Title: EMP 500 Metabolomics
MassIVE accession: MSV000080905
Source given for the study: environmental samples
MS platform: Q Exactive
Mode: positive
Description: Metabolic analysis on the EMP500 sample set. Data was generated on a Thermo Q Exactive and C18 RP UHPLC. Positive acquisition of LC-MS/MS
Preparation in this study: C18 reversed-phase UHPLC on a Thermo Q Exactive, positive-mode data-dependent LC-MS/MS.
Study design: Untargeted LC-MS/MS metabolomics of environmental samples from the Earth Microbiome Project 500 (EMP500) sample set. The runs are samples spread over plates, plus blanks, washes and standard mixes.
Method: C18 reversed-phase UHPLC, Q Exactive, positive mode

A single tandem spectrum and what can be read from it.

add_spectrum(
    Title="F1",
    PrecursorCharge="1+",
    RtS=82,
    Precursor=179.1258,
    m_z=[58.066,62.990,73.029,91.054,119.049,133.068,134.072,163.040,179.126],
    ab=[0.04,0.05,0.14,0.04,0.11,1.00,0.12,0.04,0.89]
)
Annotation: Best ion formula, uncertain: C11H16NO+. What was isolated is the M+1 isotope of that ion.
